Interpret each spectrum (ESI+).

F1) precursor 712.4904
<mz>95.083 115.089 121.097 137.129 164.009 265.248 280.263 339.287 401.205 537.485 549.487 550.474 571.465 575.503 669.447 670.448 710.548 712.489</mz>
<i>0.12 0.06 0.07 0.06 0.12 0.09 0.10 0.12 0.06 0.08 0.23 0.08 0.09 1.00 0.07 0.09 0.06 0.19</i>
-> Tentative composition C39H71NO8P+. Class: Glycerophospholipids. (p = 0.81). Observed at 7.6 min.
Peak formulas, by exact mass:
  280.263 = C18H34NO+
  339.287 = C21H39O3+
  537.485 = C34H65O4+ (loss of C5H6NO4P)
  549.487 = C35H65O4+ (loss of C4H6NO4P)
  575.503 = C37H67O4+ (loss of C2H4NO4P)
  669.447 = C37H66O8P+ (loss of C2H5N)
  670.448 = C36H65NO8P+ (loss of C3H6)
  712.489 = precursor

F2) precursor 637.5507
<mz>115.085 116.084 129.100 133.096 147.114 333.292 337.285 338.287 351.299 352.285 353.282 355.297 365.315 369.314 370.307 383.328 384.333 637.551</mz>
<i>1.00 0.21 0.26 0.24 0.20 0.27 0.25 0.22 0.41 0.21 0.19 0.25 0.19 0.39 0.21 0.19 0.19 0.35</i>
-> Tentative composition C38H73N2O5+. (p = 0.67). Observed at 7.6 min.
Candidates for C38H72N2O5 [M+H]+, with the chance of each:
  CCCCCCCC=CCCCCCCCC(=O)OC(CCCCCCCC)CCCCCCC(=O)NC(CCCN)C(=O)O, p=0.13
  CCCCCCCCC=CCCCCCCCC(=O)OC(CCCCCCC)CCCCCCC(=O)NC(CCCN)C(=O)O, p=0.10
  CCCCCCC=CCCCCCCCC(=O)OC(CCCCCCCC)CCCCCCCC(=O)NC(CCCN)C(=O)O, p=0.07
  CCCCC=CCCCCCCCC(=O)OC(CCCCCCCCCC)CCCCCCCC(=O)NC(CCCN)C(=O)O, p=0.03
  something else, p=0.67
Peak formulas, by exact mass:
  133.096 = C5H13N2O2+
  147.114 = C6H15N2O2+
  333.292 = C21H37N2O+
  337.285 = C20H37N2O2+
  338.287 = C24H36N+
  351.299 = C21H39N2O2+
  352.285 = C21H38NO3+
  353.282 = C20H37N2O3+
  355.297 = C20H39N2O3+
  365.315 = C22H41N2O2+
  383.328 = C22H43N2O3+
  637.551 = precursor

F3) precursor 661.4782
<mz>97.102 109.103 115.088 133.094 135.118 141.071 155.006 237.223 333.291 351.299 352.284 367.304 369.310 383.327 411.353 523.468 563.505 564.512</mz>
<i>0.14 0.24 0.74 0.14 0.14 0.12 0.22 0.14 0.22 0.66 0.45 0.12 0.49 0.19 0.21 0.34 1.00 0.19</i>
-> Mass differences fit H3PO4 to 563.505. Small ions: 141.071 C11H9+, 135.118 C10H15+, 115.088 C5H11N2O+, 97.102 C7H13+. No formula scored well. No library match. Observed at 7.6 min.

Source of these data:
Instrument: maXis
Sample: run type: blank; method: reverse phase C18, ESI positive, maXis Q-TOF
Project: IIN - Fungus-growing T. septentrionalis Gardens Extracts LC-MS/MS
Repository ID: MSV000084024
